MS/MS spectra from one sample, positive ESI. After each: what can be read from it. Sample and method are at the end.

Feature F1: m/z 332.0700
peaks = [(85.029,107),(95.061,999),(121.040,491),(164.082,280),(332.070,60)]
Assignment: Best ion formula, uncertain: C15H14N3O4S+. Another ion of the same compound would help confirm this. RT = 1304 s

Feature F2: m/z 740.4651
peaks = [(45.034,137,"C2H5O+"),(70.065,96),(87.045,84,"C4H7O2+"),(89.060,544,"C4H9O2+"),(133.085,759,"C6H13O3+"),(175.095,53,"C8H15O4+"),(177.111,258,"C8H17O4+"),(186.122,59),(219.120,133),(221.136,58),(265.164,60,"C12H25O6+"),(309.190,57,"C14H29O7+"),(353.213,64),(397.241,63,"C18H37O9+"),(705.195,82),(723.434,596,"C32H67O17+ (NH3 lost)"),(724.445,63),(740.460,999,"precursor")]
Assignment: [M+NH4]+ of C32H66O17; best candidate, uncertain: HO-PEG16-OH, OCCOCCOCCOCCOCCOCCOCCOCCOCCOCCOCCOCCOCCOCCOCCOCCO. Class: Organooxygen compounds. RT = 1291 s.
Candidates for C32H66O17 [M+NH4]+, with the chance of each: HO-PEG16-OH, OCCOCCOCCOCCOCCOCCOCCOCCOCCOCCOCCOCCOCCOCCOCCOCCO, p=66%; something else, p=34%

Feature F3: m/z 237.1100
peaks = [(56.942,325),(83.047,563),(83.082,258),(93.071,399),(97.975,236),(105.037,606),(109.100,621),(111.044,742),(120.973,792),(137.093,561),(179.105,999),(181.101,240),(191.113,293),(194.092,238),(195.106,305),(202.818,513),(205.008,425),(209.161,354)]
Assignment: Best ion formula, uncertain: C11H18NaO4+. RT = 1310 s

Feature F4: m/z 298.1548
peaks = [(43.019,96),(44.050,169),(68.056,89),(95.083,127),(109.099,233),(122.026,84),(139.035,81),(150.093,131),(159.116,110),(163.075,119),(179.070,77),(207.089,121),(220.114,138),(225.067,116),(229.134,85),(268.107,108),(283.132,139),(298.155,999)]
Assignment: Best ion formula, uncertain: C17H20N3O2+. RT = 1227 s

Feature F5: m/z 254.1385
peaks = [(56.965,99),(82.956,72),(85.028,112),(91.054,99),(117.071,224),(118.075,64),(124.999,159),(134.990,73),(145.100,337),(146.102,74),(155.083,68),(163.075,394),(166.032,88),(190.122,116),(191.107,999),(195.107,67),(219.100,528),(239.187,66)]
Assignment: Precursor loses H2O + NH3 to 219.100, CH2O2 + H2O to 190.122, C3H9NO2 to 163.075. Small ions: 91.054 C7H7+, 85.028 C4H5O2+. RT = 1303 s

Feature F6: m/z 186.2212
peaks = [(41.038,90,"C3H5+"),(57.070,365,"C4H9+"),(71.083,46),(72.081,97,"C4H10N+"),(72.937,20),(74.096,68,"C4H12N+"),(83.048,32),(93.052,25),(113.961,27),(116.069,57),(124.964,35),(127.029,19),(128.142,43),(129.063,35),(130.160,486,"C8H20N+ (C4H8 lost)"),(141.143,37),(156.085,43),(186.221,999,"precursor")]
Assignment: The ion is C12H28N+. Class: Organonitrogen compounds. A better scan would help confirm this. RT = 1285 s

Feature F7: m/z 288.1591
peaks = [(69.070,69,"C5H9+"),(84.081,43,"C5H10N+"),(86.097,29),(112.075,113,"C6H10NO+"),(137.060,239,"C8H9O2+"),(143.048,34),(150.090,28),(160.052,52),(161.060,53),(171.043,28),(175.075,76,"C11H11O2+"),(203.070,999,"C12H11O3+ (C5H11N lost)"),(288.158,277,"precursor")]
Assignment: [M+H]+ of C17H21NO3; best candidate, uncertain: Feruperin, COc1cc(C=CC=CC(=O)N2CCCCC2)ccc1O. Class: Phenols. RT = 1337 s.
Candidates for C17H21NO3 [M+H]+, with the chance of each: Feruperin, COc1cc(C=CC=CC(=O)N2CCCCC2)ccc1O, p=62%; COc1ccc(C=CC=CC(=O)N2CCCCC2)cc1O (in silico), p=3%; something else, p=35%

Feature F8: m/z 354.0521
peaks = [(60.081,44),(85.027,72,"C4H5O2+"),(95.048,87),(100.111,49),(117.042,999,"C5H6N2Na+"),(123.116,41),(144.075,54),(151.109,220),(156.079,61),(186.063,250,"C8H9N3NaO+"),(193.053,43),(194.967,44),(223.127,43),(227.056,58,"C14H8N2Na+"),(234.017,46),(259.998,203,"C10H7NNaO4S+ (C5H6N2 lost)"),(274.147,69),(290.170,45)]
Assignment: [M+Na]+ of C15H13N3O4S; best candidate, uncertain: Piroxicam, CN1C(C(=O)Nc2ccccn2)=C(O)c2ccccc2S1(=O)=O. Class: Benzothiazines. RT = 1308 s.
Candidates for C15H13N3O4S [M+Na]+, with the chance of each: Piroxicam, CN1C(C(=O)Nc2ccccn2)=C(O)c2ccccc2S1(=O)=O, p=66%; something else, p=34%

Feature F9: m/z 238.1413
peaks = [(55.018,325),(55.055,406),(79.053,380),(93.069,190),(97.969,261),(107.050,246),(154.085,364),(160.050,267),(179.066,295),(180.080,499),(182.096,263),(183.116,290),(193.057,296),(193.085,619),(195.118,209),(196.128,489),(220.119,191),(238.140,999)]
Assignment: Precursor loses C3H9N to 179.066. Small ions: 79.053 C6H7+, 55.055 C4H7+, 55.018 C3H3O+. RT = 1229 s

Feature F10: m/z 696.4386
peaks = [(45.034,313,"C2H5O+"),(87.044,137,"C4H7O2+"),(89.059,837,"C4H9O2+"),(131.070,49,"C6H11O3+"),(133.085,959,"C6H13O3+"),(175.094,56),(177.111,355,"C8H17O4+"),(221.137,106,"C10H21O5+"),(265.163,81,"C12H25O6+"),(309.190,55,"C14H29O7+"),(353.215,66,"C16H33O8+"),(397.241,48),(441.273,31),(591.358,40,"C26H55O14+"),(635.380,42),(679.409,865,"C30H63O16+ (NH3 lost)"),(680.412,123),(696.435,999,"precursor")]
Assignment: Likely HO-PEG15-OH, OCCOCCOCCOCCOCCOCCOCCOCCOCCOCCOCCOCCOCCOCCOCCO (C30H62O16, [M+NH4]+). Class: Organooxygen compounds. RT = 1248 s.
Candidates for C30H62O16 [M+NH4]+, with the chance of each: HO-PEG15-OH, OCCOCCOCCOCCOCCOCCOCCOCCOCCOCCOCCOCCOCCOCCOCCO, p=75%; something else, p=25%

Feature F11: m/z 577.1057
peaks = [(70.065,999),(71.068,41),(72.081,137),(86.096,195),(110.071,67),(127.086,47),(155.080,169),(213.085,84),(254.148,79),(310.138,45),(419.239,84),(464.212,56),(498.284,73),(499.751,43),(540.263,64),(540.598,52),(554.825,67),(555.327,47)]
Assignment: Small ions: 110.071 C5H8N3+, 86.096 C5H12N+, 72.081 C4H10N+, 70.065 C4H8N+. Commonly read as 86.096 (leucine or isoleucine immonium), 70.065 (proline immonium), though other structures fit. Formula candidates: C15H27N6O14P2+ (score 0.15, explains 58%). RT = 1244 s

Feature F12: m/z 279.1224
peaks = [(83.048,230,"C5H7O+"),(93.069,264,"C7H9+"),(97.064,376,"C6H9O+"),(109.064,246,"C7H9O+"),(125.060,196),(141.054,811,"C7H9O3+"),(149.059,566,"C9H9O2+"),(159.115,265,"C12H15+"),(165.053,169,"C9H9O3+"),(167.069,296,"C9H11O3+"),(187.109,293),(201.090,323,"C13H13O2+ (C2H6O3 lost)"),(205.120,272),(215.106,929,"C14H15O2+ (CH2O2 + H2O lost)"),(225.090,331,"C15H13O2+ (3 H2O lost)"),(233.115,999),(243.099,762),(261.111,839,"C15H17O4+ (H2O lost)")]
Assignment: The ion is C15H19O5+. RT = 1254 s

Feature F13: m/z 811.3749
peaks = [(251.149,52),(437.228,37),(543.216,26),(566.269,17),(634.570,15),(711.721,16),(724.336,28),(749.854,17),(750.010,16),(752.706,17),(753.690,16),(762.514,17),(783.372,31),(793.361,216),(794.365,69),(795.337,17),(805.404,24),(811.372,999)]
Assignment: Precursor loses H2O to 793.361. RT = 1235 s

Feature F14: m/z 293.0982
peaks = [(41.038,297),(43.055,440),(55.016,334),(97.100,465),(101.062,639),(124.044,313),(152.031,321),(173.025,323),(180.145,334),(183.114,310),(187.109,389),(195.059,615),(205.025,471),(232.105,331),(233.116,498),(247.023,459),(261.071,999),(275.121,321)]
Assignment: Precursor loses CH4O to 261.071. Small ions: 43.055 C3H7+, 41.038 C3H5+. RT = 1279 s

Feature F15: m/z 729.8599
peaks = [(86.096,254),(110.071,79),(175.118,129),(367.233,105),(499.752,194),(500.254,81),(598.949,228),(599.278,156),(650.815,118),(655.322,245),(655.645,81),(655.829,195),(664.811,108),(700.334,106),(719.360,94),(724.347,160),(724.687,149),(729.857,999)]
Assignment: Small ions: 110.071 C5H8N3+, 86.096 C5H12N+. Commonly read as 110.071 (histidine immonium), 86.096 (leucine or isoleucine immonium), though other structures fit. RT = 1335 s

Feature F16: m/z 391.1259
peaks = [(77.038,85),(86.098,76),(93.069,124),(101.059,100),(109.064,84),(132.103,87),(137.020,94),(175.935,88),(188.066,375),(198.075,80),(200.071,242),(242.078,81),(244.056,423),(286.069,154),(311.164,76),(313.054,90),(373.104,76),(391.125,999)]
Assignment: The ion is C20H20N2NaO5+. Another ion of the same compound would help confirm this. RT = 1339 s

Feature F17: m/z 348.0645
peaks = [(81.070,39),(111.055,999,"C5H7N2O+"),(123.054,23),(137.002,24),(137.034,429,"C6H5N2O2+"),(148.071,21),(152.080,27),(152.999,79),(157.082,23),(178.058,32),(180.075,255),(182.024,21),(192.946,22),(210.019,39),(238.007,34),(274.115,23),(304.981,25),(348.060,40)]
Assignment: [M+H]+ of C15H13N3O5S; best candidate, uncertain: 5'-Hydroxypiroxicam, CN1C(C(=O)Nc2ccc(O)cn2)=C(O)c2ccccc2S1(=O)=O. Class: Benzothiazines. RT = 1345 s.
Candidates for C15H13N3O5S [M+H]+, with the chance of each: 5'-Hydroxypiroxicam, CN1C(C(=O)Nc2ccc(O)cn2)=C(O)c2ccccc2S1(=O)=O, p=54%; CN1C(C(=O)Nc2ncccc2O)=C(O)c2ccccc2S1(=O)=O, p=19%; CN1C(C(=O)N=c2ccccn2O)=C(O)c2ccccc2S1(=O)=O, p=6%; CN1C(C(=O)Nc2cc(=O)cc[nH]2)=C(O)c2ccccc2S1(=O)=O, p=4%; something else, p=17%

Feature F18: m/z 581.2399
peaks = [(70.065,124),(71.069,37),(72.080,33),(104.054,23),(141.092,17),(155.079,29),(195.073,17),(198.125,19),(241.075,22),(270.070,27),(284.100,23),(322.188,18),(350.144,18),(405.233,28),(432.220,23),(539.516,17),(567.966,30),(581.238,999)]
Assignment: Small ions: 72.080 C4H10N+, 70.065 C4H8N+. Commonly read as 70.065 (proline immonium), though other structures fit. RT = 1349 s

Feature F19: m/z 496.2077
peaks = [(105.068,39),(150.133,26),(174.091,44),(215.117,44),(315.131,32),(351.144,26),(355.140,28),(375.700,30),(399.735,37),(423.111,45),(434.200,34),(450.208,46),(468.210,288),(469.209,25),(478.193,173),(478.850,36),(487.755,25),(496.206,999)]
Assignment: Best ion formula, uncertain: C26H30N3O7+. RT = 1274 s

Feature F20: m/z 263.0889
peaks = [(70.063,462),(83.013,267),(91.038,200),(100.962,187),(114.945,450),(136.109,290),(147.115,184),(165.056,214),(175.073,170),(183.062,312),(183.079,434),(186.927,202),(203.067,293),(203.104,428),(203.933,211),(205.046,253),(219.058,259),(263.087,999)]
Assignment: Best ion formula, uncertain: C12H16NaO5+. RT = 1246 s

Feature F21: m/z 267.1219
peaks = [(43.018,275,"C2H3O+"),(55.018,367,"C3H3O+"),(55.055,155,"C4H7+"),(73.028,204,"C3H5O2+"),(101.023,521,"C4H5O3+"),(123.080,329,"C8H11O+"),(149.095,597,"C10H13O+"),(161.097,256),(165.053,995),(175.111,150,"C12H15O+ (C2H4O4 lost)"),(189.090,637,"C12H13O2+ (C2H6O3 lost)"),(193.050,152),(203.106,999,"C13H15O2+ (CH2O2 + H2O lost)"),(207.101,582,"C12H15O3+ (C2H4O2 lost)"),(211.058,190),(221.118,288),(231.100,458),(267.123,218,"precursor")]
Assignment: Best ion formula, uncertain: C14H19O5+. RT = 1309 s

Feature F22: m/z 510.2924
peaks = [(70.064,26),(86.096,999,"C5H12N+"),(87.100,34),(116.071,364,"C5H10NO2+"),(143.117,67,"C7H15N2O+"),(282.141,36),(367.233,278,"C18H31N4O4+"),(368.235,22),(395.227,105,"C19H31N4O5+")]
Assignment: Likely formula C24H39N5O7 ([M+H]+, ion C24H40N5O7+). RT = 1321 s

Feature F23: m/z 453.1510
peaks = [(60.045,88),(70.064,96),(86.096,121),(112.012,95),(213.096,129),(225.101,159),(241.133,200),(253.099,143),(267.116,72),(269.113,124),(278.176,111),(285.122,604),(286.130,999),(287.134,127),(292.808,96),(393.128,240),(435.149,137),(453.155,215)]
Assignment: Precursor loses C2H4O2 to 393.128. Small ions: 86.096 C5H12N+. RT = 1285 s

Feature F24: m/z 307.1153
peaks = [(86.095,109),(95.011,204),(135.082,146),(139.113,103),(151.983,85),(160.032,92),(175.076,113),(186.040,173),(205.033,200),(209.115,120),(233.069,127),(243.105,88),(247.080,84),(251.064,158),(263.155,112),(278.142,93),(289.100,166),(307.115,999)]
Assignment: Not annotated. RT = 1286 s

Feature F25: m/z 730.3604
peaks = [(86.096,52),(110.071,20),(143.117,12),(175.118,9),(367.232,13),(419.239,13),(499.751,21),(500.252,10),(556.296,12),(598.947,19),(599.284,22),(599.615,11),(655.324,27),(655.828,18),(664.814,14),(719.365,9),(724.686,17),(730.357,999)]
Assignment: Small ions: 110.071 C5H8N3+, 86.096 C5H12N+. Commonly read as 110.071 (histidine immonium), 86.096 (leucine or isoleucine immonium), though other structures fit. RT = 1332 s

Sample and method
Source: Homo sapiens
Acquired on: 6545 Q-TOF LC/MS
Title: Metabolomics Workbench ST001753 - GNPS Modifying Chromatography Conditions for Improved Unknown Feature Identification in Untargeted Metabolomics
